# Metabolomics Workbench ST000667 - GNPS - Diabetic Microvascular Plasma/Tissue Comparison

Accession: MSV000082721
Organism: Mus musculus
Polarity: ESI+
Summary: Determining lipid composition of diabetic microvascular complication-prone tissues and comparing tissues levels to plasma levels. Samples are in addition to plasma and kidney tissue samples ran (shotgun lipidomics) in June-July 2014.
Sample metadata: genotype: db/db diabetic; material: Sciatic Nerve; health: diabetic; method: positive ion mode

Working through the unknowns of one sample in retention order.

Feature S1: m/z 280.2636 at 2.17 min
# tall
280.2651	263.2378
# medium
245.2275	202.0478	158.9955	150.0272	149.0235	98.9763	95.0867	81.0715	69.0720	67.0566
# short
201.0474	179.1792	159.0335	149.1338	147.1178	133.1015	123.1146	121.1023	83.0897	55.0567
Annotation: Composition C18H34NO+; not identified further.

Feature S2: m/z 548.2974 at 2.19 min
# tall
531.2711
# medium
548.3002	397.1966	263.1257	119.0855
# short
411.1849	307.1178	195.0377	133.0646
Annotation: Losses from the precursor: NH3 to 531.2711. Small ions: 119.0855 C9H11+. Formula candidates: C28H42N3O8+ (score 0.10, explains 88%). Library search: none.

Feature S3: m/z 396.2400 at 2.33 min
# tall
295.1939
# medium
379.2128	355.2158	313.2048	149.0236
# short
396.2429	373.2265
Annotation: Formula candidates: C21H35ClN3O2+ (score 0.12, explains 75%). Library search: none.

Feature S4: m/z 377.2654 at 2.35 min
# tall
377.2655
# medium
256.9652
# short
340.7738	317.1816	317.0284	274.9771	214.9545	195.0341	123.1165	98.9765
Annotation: Composition C21H38NaO4+; not identified further. This ion alone may not settle the call.

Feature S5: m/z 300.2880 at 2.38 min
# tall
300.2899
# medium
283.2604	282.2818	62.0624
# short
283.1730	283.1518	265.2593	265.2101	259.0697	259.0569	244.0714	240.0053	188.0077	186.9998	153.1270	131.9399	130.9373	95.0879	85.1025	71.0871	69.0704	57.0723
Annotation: Composition C18H38NO2+; not identified further. A better scan would help confirm this.

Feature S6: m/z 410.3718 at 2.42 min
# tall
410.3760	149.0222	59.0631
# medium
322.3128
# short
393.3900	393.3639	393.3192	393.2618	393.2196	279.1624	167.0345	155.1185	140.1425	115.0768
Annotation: Small ions: 155.1185 C8H15N2O+, 140.1425 C9H18N+. No confident formula. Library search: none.

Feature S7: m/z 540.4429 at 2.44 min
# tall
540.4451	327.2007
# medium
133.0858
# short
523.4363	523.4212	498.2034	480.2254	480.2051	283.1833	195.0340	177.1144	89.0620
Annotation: Likely formula C28H58O8 ([M+NH4]+, ion C28H62NO8+). A better scan would help confirm this. (p = 0.70).
Fragment ions: 327.2007 C14H31O8+; 523.4212 C28H59O8+ (loss of NH3); 540.4451 C28H62NO8+ (precursor)
Possible structures for C28H58O8 [M+NH4]+ (probability): CCCCCCCCCCCCCCOCCOCCOCCOCCOCCOCCOCCO 0.29; not listed 0.71

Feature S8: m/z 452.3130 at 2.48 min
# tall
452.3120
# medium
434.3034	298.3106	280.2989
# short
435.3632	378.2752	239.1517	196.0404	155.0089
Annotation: A weak lead: LPE O-17:1, C22H46NO6P, [M+H]+. (p = 0.62).
Fragment ions: 239.1517 C13H21NO3+•; 280.2989 C19H38N+; 298.3106 C19H40NO+; 378.2752 C19H41NO4P+ (loss of C3H6O2); 434.3034 C22H45NO5P+ (loss of H2O); 452.3120 C22H47NO6P+ (precursor)

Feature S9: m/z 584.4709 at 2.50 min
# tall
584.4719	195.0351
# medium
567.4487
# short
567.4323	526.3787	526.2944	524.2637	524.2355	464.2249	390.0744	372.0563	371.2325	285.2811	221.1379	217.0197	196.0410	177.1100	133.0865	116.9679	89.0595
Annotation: Composition C30H66NO9+; not identified further. A better scan would help confirm this.

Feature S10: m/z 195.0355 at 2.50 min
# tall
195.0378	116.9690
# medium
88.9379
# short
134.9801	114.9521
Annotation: Reads as inorganic or metal-containing ion. (p = 0.80)

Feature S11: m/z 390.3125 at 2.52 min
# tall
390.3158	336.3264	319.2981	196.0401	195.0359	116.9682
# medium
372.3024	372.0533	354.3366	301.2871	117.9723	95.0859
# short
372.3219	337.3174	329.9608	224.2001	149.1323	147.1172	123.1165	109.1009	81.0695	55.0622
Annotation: Losses from the precursor: H2O to 372.3024, HCl to 354.3366. Small ions: 149.1323 C11H17+, 147.1172 C11H15+, 123.1165 C9H15+, 109.1009 C8H13+, 95.0859 C7H11+, 81.0695 C6H9+. No confident formula. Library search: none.

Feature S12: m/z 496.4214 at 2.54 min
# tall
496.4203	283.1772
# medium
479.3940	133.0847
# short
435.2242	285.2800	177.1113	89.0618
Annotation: Ion formula probably C26H58NO7+. A better scan would help confirm this. (p = 0.71).
Fragment ions: 283.1772 C12H27O7+; 479.3940 C26H55O7+ (loss of NH3); 496.4203 C26H58NO7+ (precursor)
Possible structures for C26H54O7 [M+NH4]+ (probability): 3,6,9,12,15,18-Hexaoxadotriacontan-1-ol, CCCCCCCCCCCCCCOCCOCCOCCOCCOCCOCCO 0.31; not listed 0.69

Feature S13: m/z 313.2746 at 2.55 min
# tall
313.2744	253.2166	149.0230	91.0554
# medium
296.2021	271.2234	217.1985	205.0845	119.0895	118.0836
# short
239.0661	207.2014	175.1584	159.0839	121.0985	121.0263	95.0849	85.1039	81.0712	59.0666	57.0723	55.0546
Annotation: Small ions: 91.0554 C7H7+, 55.0546 C4H7+. No confident formula. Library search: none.

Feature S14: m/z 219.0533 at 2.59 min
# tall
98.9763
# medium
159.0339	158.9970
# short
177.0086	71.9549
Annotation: Reads as metal adduct ion. (p = 0.60)

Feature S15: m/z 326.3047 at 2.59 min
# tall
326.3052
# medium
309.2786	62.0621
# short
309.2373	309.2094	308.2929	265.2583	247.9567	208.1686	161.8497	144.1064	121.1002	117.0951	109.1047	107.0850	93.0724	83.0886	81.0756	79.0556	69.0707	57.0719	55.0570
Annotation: Composition C20H40NO2+; not identified further. A better scan would help confirm this.

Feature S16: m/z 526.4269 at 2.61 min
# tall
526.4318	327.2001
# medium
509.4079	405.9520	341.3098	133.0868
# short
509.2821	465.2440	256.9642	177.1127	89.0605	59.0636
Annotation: Likely formula C27H56O8 ([M+NH4]+, ion C27H60NO8+). Class: Organooxygen compounds. (p = 0.87).
Fragment ions: 327.2001 C14H31O8+; 509.4079 C27H57O8+ (loss of NH3); 526.4318 C27H60NO8+ (precursor)

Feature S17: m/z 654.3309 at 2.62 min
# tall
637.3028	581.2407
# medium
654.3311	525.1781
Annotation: Tentatively CC(C)(C)c1ccc(OP2(=O)OCC3(CO2)COP(=O)(Oc2ccc(C(C)(C)C)cc2C(C)(C)C)OC3)c(C(C)(C)C)c1 (C33H50O8P2, [M+NH4]+). (p = 0.50).
Fragment ions: 525.1781 C25H35O8P2+; 581.2407 C29H43O8P2+ (loss of C4H11N); 637.3028 C33H51O8P2+ (loss of NH3); 654.3311 C33H54NO8P2+ (precursor)
Possible structures for C33H50O8P2 [M+NH4]+ (probability): CC(C)(C)c1ccc(OP2(=O)OCC3(CO2)COP(=O)(Oc2ccc(C(C)(C)C)cc2C(C)(C)C)OC3)c(C(C)(C)C)c1 0.50; not listed 0.50

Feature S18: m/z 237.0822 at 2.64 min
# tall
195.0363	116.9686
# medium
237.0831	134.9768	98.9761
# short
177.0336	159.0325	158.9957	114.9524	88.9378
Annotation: Reads as calcium adduct ion (CaC8H21O3S+). (p = 0.93)

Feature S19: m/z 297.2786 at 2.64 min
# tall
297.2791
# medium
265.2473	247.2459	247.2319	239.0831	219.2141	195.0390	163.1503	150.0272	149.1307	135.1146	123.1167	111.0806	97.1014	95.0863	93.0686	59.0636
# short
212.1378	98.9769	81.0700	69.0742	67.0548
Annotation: Ion formula probably C19H37O2+. Some main peaks are unassigned, so the spectrum may be mixed.

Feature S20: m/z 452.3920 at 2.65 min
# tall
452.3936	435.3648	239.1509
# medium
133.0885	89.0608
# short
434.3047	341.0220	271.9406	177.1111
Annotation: Composition C24H54NO6+; not identified further. A better scan would help confirm this.

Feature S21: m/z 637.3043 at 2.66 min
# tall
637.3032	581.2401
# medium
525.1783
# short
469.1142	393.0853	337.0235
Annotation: Ion formula probably C33H51O8P2+. This ion alone may not settle the call. (p = 0.74).
Fragment ions: 337.0235 C11H15O8P2+; 393.0853 C15H23O8P2+; 525.1783 C25H35O8P2+; 581.2401 C29H43O8P2+ (loss of C4H8); 637.3032 C33H51O8P2+ (precursor)

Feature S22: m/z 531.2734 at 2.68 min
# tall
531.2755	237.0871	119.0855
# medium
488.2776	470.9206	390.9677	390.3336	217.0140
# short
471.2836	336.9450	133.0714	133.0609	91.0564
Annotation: Ion formula probably C33H39O6+. This ion alone may not settle the call.
